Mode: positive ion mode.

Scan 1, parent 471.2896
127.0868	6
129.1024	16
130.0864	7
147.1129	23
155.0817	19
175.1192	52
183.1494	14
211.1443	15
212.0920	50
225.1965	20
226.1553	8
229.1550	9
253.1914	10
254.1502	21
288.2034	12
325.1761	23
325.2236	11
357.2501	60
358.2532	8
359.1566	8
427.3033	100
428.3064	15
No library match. Formula: undetermined. Fragments with one fitting formula: 155.0817 C7H11N2O2+, 147.1129 C6H15N2O2+, 130.0864 C6H12NO2+, 127.0868 C6H11N2O+. It comes off at 2.3 min.

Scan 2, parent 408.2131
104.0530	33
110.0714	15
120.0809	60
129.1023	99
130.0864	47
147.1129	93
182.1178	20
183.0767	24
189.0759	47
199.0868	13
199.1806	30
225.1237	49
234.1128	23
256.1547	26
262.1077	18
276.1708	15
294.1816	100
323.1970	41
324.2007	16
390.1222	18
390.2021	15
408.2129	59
Likely formula C20H29N3O6 ([M+H]+, ion C20H30N3O6+). It comes off at 2.4 min.
Annotated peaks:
  m/z 408.2129 precursor
  m/z 390.2021 C20H28N3O5+ loss of H2O
  m/z 323.1970 C17H27N2O4+ loss of C3H3NO2
  m/z 294.1816 C15H24N3O3+ loss of C5H6O3
  m/z 276.1708 C15H22N3O2+ loss of C5H8O4
  m/z 262.1077 C14H16NO4+ loss of C6H14N2O2
  m/z 256.1547 C13H22NO4+ loss of C7H8N2O2
  m/z 234.1128 C13H16NO3+ loss of C7H14N2O3
  m/z 225.1237 C11H17N2O3+ loss of C9H13NO3
  m/z 199.1806 C11H23N2O+
  m/z 199.0868 C12H11N2O+
  m/z 189.0759 C8H13O5+
  m/z 183.0767 C8H11N2O3+
  m/z 182.1178 C10H16NO2+
  m/z 147.1129 C6H15N2O2+
  m/z 130.0864 C6H12NO2+
  m/z 110.0714 C5H8N3+

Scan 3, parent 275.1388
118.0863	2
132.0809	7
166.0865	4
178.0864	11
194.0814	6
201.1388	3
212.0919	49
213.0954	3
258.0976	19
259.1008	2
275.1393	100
Ion formula probably C15H19N2O3+. A better scan would help confirm this. It comes off at 2.2 min.

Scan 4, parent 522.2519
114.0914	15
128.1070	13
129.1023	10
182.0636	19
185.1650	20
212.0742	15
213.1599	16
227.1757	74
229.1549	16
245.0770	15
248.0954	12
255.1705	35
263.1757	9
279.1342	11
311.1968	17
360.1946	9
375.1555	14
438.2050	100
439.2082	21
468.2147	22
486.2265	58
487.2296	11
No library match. Formula: undetermined. Fragments with one fitting formula: 128.1070 C7H14NO+, 114.0914 C6H12NO+. It comes off at 2.3 min.

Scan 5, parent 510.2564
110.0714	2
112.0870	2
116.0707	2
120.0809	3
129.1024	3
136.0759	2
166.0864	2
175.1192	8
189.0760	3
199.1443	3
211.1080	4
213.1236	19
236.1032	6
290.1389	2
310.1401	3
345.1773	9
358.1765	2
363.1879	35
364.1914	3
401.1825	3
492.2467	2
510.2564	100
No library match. Candidate ion formulas, none certain: C23H36N5O8+, score 0.49. Fragments with one fitting formula: 136.0759 C8H10NO+, 116.0707 C5H10NO2+, 110.0714 C5H8N3+. It comes off at 2.4 min.

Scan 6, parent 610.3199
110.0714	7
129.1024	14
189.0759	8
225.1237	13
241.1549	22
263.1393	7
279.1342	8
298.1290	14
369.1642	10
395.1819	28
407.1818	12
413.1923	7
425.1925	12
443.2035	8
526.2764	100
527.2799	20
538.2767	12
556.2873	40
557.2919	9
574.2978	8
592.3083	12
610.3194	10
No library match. Candidate ion formulas, none certain: C27H44N7O9+, score 0.26. Neutral losses: H2O to 592.3083, 3 H2O to 556.2873. Fragments with one fitting formula: 110.0714 C5H8N3+. It comes off at 2.2 min.

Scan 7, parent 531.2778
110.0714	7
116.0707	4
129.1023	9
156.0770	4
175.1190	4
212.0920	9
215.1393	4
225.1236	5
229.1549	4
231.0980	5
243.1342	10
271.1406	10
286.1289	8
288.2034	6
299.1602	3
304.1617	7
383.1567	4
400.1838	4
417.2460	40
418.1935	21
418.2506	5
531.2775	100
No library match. Candidate ion formulas, none certain: C22H39N6O9+, score 0.32. Fragments with one fitting formula: 156.0770 C6H10N3O2+, 116.0707 C5H10NO2+, 110.0714 C5H8N3+. It comes off at 2.3 min.

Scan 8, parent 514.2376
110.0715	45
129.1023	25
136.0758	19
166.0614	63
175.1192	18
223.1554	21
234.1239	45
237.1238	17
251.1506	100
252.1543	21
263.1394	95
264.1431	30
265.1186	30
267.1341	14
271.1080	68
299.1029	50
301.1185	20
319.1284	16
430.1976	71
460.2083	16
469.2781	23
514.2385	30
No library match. Formula: undetermined. Fragments with one fitting formula: 136.0758 C8H10NO+, 110.0715 C5H8N3+. It comes off at 2.3 min.

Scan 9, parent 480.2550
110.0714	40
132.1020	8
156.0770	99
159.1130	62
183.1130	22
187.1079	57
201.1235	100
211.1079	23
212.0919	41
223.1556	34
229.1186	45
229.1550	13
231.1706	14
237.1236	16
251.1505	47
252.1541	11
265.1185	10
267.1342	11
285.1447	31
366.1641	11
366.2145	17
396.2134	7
Likely formula C20H37N3O10 ([M+H]+, ion C20H38N3O10+). It comes off at 2.3 min.
Annotated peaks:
  m/z 396.2134 C19H30N3O6+ loss of CH8O4
  m/z 366.2145 C19H30N2O5+•
  m/z 285.1447 C13H21N2O5+ loss of C7H17NO5
  m/z 237.1236 C12H17N2O3+
  m/z 231.1706 C11H23N2O3+
  m/z 229.1550 C11H21N2O3+
  m/z 229.1186 C10H17N2O4+
  m/z 212.0919 C10H14NO4+
  m/z 211.1079 C10H15N2O3+
  m/z 201.1235 C9H17N2O3+
  m/z 187.1079 C8H15N2O3+
  m/z 183.1130 C9H15N2O2+
  m/z 159.1130 C7H15N2O2+
  m/z 156.0770 C6H10N3O2+
  m/z 132.1020 C6H14NO2+
  m/z 110.0714 C5H8N3+

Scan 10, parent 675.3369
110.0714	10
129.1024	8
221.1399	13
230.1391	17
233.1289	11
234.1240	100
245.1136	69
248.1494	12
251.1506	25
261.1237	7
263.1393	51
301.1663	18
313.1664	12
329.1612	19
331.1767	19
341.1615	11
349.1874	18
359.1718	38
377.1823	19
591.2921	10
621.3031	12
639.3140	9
Ion formula probably C32H47N6O10+. It comes off at 2.3 min.
Annotated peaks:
  m/z 639.3140 C32H43N6O8+ loss of 2 H2O
  m/z 621.3031 C32H41N6O7+ loss of 3 H2O
  m/z 341.1615 C18H21N4O3+
  m/z 329.1612 C17H21N4O3+
  m/z 313.1664 C17H21N4O2+
  m/z 301.1663 C16H21N4O2+
  m/z 263.1393 C14H19N2O3+
  m/z 261.1237 C14H17N2O3+
  m/z 251.1506 C12H19N4O2+
  m/z 248.1494 C11H22NO5+
  m/z 245.1136 C10H17N2O5+
  m/z 234.1240 C12H16N3O2+
  m/z 233.1289 C13H17N2O2+
  m/z 230.1391 C11H20NO4+
  m/z 221.1399 C11H17N4O+
  m/z 110.0714 C5H8N3+

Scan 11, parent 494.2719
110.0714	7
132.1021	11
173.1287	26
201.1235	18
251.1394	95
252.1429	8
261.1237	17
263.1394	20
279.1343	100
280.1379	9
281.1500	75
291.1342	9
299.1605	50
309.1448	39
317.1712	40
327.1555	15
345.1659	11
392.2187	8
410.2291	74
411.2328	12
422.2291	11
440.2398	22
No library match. Formula: undetermined. Neutral losses: 3 H2O to 440.2398. Fragments with one fitting formula: 173.1287 C8H17N2O2+, 132.1021 C6H14NO2+, 110.0714 C5H8N3+. It comes off at 2.2 min.

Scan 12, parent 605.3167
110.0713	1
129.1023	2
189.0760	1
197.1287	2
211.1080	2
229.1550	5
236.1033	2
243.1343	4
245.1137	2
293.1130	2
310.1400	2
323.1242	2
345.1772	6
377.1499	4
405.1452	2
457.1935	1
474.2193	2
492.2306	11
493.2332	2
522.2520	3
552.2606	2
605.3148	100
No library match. Formula: undetermined. Fragments with one fitting formula: 110.0713 C5H8N3+. It comes off at 2.2 min.

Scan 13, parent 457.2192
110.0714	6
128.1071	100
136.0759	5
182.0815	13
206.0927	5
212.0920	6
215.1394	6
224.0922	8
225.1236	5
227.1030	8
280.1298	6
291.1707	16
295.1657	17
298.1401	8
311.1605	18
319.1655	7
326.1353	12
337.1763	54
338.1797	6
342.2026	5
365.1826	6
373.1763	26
Likely formula C21H32N2O9 ([M+H]+, ion C21H33N2O9+). It comes off at 2.2 min.
Annotated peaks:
  m/z 373.1763 C20H25N2O5+ loss of CH8O4
  m/z 337.1763 C17H25N2O5+ loss of C4H8O4
  m/z 326.1353 C16H22O7+•
  m/z 319.1655 C17H23N2O4+ loss of C4H10O5
  m/z 311.1605 C15H23N2O5+ loss of C6H10O4
  m/z 295.1657 C15H23N2O4+ loss of C6H10O5
  m/z 291.1707 C16H23N2O3+ loss of C5H10O6
  m/z 227.1030 C10H15N2O4+
  m/z 225.1236 C11H17N2O3+
  m/z 224.0922 C11H14NO4+
  m/z 215.1394 C10H19N2O3+
  m/z 212.0920 C10H14NO4+
  m/z 182.0815 C9H12NO3+
  m/z 136.0759 C8H10NO+
  m/z 128.1071 C7H14NO+

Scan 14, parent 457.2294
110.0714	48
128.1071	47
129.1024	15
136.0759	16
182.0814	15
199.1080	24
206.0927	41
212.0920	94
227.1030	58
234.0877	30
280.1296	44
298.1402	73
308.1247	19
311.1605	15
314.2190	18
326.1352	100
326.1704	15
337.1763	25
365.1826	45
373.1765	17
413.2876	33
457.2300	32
Likely formula C20H32N4O8 ([M+H]+, ion C20H33N4O8+). It comes off at 2.3 min.
Annotated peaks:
  m/z 457.2300 precursor
  m/z 365.1826 C17H25N4O5+ loss of C3H8O3
  m/z 337.1763 C17H25N2O5+ loss of C3H8N2O3
  m/z 326.1704 C15H24N3O5+ loss of C5H9NO3
  m/z 326.1352 C14H20N3O6+ loss of C6H13NO2
  m/z 311.1605 C15H23N2O5+ loss of C5H10N2O3
  m/z 308.1247 C14H18N3O5+ loss of C6H15NO3
  m/z 298.1402 C13H20N3O5+ loss of C7H13NO3
  m/z 280.1296 C13H18N3O4+ loss of C7H15NO4
  m/z 234.0877 C11H12N3O3+
  m/z 227.1030 C10H15N2O4+
  m/z 212.0920 C10H14NO4+
  m/z 206.0927 C10H12N3O2+
  m/z 199.1080 C9H15N2O3+
  m/z 182.0814 C9H12NO3+
  m/z 136.0759 C8H10NO+
  m/z 128.1071 C7H14NO+
  m/z 110.0714 C5H8N3+

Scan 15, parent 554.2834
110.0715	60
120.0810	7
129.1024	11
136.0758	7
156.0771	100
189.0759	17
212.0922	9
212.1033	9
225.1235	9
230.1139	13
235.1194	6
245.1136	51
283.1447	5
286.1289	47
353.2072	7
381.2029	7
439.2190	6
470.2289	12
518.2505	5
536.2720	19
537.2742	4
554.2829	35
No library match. Candidate ion formulas, none certain: C25H40N5O9+, score 0.12. Neutral losses: H2O to 536.2720. Fragments with one fitting formula: 156.0771 C6H10N3O2+, 136.0758 C8H10NO+, 110.0715 C5H8N3+. It comes off at 2.3 min.

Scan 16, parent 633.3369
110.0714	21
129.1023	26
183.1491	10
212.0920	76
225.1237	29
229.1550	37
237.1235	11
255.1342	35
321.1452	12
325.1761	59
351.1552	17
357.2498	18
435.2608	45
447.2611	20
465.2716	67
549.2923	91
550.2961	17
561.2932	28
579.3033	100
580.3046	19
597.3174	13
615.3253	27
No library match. Candidate ion formulas, none certain: C31H50N2NaO10+, score 0.37. Neutral losses: H2O to 615.3253, 2 H2O to 597.3174. Fragments with one fitting formula: 110.0714 C5H8N3+. It comes off at 2.4 min.

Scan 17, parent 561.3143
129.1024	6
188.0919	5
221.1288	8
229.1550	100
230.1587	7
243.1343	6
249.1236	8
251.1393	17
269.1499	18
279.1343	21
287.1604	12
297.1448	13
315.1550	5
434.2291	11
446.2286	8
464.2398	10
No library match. Candidate ion formulas, none certain: C28H46N2NaO8+, score 0.23; C25H45N4O10+, score 0.18. It comes off at 2.2 min.

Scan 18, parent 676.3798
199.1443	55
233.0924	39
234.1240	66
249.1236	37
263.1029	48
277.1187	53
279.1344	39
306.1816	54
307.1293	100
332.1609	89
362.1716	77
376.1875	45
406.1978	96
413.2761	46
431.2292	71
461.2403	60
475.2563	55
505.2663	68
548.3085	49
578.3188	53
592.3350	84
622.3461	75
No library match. Candidate ion formulas, none certain: C35H54N3O10+, score 0.24. It comes off at 2.4 min.

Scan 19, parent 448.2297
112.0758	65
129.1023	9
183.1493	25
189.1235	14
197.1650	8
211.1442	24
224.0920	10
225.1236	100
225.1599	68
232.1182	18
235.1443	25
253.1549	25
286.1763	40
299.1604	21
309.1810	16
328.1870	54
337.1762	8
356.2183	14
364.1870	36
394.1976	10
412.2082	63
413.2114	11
Likely formula C19H33N3O9 ([M+H]+, ion C19H34N3O9+). It comes off at 2.2 min.
Annotated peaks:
  m/z 412.2082 C19H30N3O7+ loss of 2 H2O
  m/z 394.1976 C19H28N3O6+ loss of 3 H2O
  m/z 364.1870 C18H26N3O5+ loss of CH8O4
  m/z 356.2183 C17H30N3O5+ loss of C2H4O4
  m/z 337.1762 C17H25N2O5+ loss of C2H9NO4
  m/z 328.1870 C15H26N3O5+ loss of C4H8O4
  m/z 309.1810 C16H25N2O4+ loss of C3H9NO5
  m/z 299.1604 C14H23N2O5+ loss of C5H11NO4
  m/z 286.1763 C13H24N3O4+ loss of C6H10O5
  m/z 253.1549 C13H21N2O3+ loss of C6H13NO6
  m/z 235.1443 C13H19N2O2+
  m/z 232.1182 C10H18NO5+
  m/z 225.1599 C12H21N2O2+
  m/z 225.1236 C11H17N2O3+
  m/z 224.0920 C11H14NO4+
  m/z 211.1442 C11H19N2O2+
  m/z 197.1650 C11H21N2O+
  m/z 189.1235 C8H17N2O3+
  m/z 183.1493 C10H19N2O+
  m/z 112.0758 C6H10NO+

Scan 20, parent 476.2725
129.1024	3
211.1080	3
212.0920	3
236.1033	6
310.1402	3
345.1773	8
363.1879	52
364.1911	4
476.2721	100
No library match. Formula: undetermined. It comes off at 2.3 min.

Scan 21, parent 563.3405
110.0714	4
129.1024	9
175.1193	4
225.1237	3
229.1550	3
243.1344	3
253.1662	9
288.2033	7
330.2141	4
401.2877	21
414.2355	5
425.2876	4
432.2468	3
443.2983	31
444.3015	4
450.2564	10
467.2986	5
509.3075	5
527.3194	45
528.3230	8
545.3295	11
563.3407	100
Likely formula C24H46N6O9 ([M+H]+, ion C24H47N6O9+). It comes off at 2.2 min.
Annotated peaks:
  m/z 563.3407 precursor
  m/z 545.3295 C24H45N6O8+ loss of H2O
  m/z 527.3194 C24H43N6O7+ loss of 2 H2O
  m/z 509.3075 C24H41N6O6+ loss of 3 H2O
  m/z 467.2986 C22H39N6O5+ loss of C2H8O4
  m/z 450.2564 C18H36N5O8+ loss of C6H11NO
  m/z 414.2355 C18H32N5O6+ loss of C6H15NO3
  m/z 401.2877 C18H37N6O4+ loss of C6H10O5
  m/z 330.2141 C14H28N5O4+
  m/z 288.2033 C12H26N5O3+
  m/z 253.1662 C12H21N4O2+
  m/z 243.1344 C11H19N2O4+
  m/z 229.1550 C11H21N2O3+
  m/z 225.1237 C11H17N2O3+
  m/z 175.1193 C6H15N4O2+
  m/z 110.0714 C5H8N3+

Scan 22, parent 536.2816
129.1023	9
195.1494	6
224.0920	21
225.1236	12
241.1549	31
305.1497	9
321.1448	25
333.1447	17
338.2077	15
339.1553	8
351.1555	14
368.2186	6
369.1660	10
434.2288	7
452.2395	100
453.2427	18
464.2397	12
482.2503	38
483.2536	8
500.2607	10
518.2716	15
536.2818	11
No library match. Formula: undetermined. Neutral losses: H2O to 518.2716, 3 H2O to 482.2503. It comes off at 2.2 min.

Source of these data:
Organism: Rhizobacter sp. OV335
Mass spectrometer: Q Exactive
Strain: Rhizobacter sp. OV335
Method: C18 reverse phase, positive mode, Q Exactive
Material: culture supernatant
Medium: R2A
Extract: methanol-water (1:1)
Data set: Populus trees 153 microbial isolates
Tags: Populus tree, Plant-microbiome
Repository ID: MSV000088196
